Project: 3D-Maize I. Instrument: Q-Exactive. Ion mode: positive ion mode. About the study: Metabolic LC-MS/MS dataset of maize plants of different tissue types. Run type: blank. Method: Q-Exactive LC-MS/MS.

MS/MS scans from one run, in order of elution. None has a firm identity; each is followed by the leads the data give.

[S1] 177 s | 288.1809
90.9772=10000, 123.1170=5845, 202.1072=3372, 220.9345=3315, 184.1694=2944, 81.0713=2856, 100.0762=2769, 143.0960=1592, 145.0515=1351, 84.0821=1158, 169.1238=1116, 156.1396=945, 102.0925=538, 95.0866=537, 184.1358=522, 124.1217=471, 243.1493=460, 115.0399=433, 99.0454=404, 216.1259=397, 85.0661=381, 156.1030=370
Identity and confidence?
By mass alone: 145.0515 C7H5N4+, 123.1170 C9H15+, 100.0762 C5H10NO+. No confident formula. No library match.

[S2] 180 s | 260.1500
101.0601=10000 C5H9O2+, 186.1125=5425 C9H16NO3+, 87.0446=1897 C4H7O2+, 155.0703=1309 C8H11O3+, 178.0890=925, 187.1186=839, 200.1310=791, 90.9780=703, 102.0644=688, 130.0878=610, 83.0503=286, 237.9116=244, 179.0915=237, 155.0596=228, 86.0614=217, 115.0769=197, 94.0663=194, 123.1179=180, 173.0827=160, 81.0707=152, 189.0560=148, 218.1220=146
Which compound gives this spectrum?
Tentative composition C12H22NO5+. Another ion of the same compound would help confirm this. Confidence 0.51.

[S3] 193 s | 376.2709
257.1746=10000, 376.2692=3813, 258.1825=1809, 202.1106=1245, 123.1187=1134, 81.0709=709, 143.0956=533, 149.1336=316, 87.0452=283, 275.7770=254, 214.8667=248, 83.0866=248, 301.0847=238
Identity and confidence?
Formula candidates: C19H38NO6+ (45% of fragment height). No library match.

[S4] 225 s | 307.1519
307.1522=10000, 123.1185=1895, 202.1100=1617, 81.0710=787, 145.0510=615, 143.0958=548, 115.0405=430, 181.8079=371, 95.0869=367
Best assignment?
Tentative composition C15H24NaO5+. This spectrum alone may not be enough to confirm it.

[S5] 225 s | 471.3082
471.3063=10000 C24H43N2O7+ (precursor), 371.2176=6562 C18H31N2O6+, 202.1105=4844 C12H14N2O+•, 123.1185=3518, 162.0779=1333, 199.1344=1202 C11H19O3+, 324.2213=1195 C21H28N2O+•, 81.0710=1046 C6H9+, 145.0506=862 C6H9O4+, 372.2295=767 C23H32O4+•, 84.0818=716 C5H10N+, 446.5337=688, 302.2042=656, 102.0925=601 C5H12NO+, 126.0913=566 C7H12NO+, 139.0557=544 C11H7+, 136.9294=482
Which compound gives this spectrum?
Tentative composition C24H43N2O7+. Confidence 0.78.

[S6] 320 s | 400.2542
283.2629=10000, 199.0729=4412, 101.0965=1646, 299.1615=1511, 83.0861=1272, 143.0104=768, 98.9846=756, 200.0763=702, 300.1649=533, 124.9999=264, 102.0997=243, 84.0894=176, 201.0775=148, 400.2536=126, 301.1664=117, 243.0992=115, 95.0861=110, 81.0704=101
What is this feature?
Tentative composition C18H40O7P+. The selected precursor is its M+1 isotope peak.

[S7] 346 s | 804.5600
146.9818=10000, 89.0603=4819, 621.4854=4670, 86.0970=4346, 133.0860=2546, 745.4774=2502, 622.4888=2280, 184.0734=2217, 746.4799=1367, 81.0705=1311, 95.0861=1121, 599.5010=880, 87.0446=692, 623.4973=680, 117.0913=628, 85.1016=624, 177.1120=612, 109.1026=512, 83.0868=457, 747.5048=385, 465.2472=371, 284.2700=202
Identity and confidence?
By mass alone: 117.0913 C6H13O2+, 95.0861 C7H11+, 89.0603 C4H9O2+, 87.0446 C4H7O2+, 86.0970 C5H12N+, 85.1016 C6H13+, 81.0705 C6H9+. No confident formula. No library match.

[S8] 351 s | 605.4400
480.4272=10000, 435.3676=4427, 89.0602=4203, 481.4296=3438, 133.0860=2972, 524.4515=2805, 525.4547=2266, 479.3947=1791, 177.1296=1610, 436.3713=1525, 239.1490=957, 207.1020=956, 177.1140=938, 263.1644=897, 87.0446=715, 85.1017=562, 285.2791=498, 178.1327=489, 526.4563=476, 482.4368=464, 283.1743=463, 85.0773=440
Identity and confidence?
By mass alone: 89.0602 C4H9O2+, 87.0446 C4H7O2+, 85.1017 C6H13+. No confident formula. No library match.

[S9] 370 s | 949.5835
363.1717=10000, 307.1092=6089, 251.0467=4585 C12H12O4P+, 419.2347=3643, 364.1758=1989, 475.2968=1148, 308.1124=1122, 420.2382=1085, 252.0513=637, 363.1302=439, 476.3093=358, 363.1082=347, 184.0745=161
What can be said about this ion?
Tentative composition C56H87O8P2+. Confidence 0.68.
Ranked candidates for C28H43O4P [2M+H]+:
bis(2,4-ditert-butylphenyl) hydrogen phosphate, CC(C)(C)c1ccc(OP(=O)(O)Oc2ccc(C(C)(C)C)cc2C(C)(C)C)c(C(C)(C)C)c1 (30%)
not listed (70%)
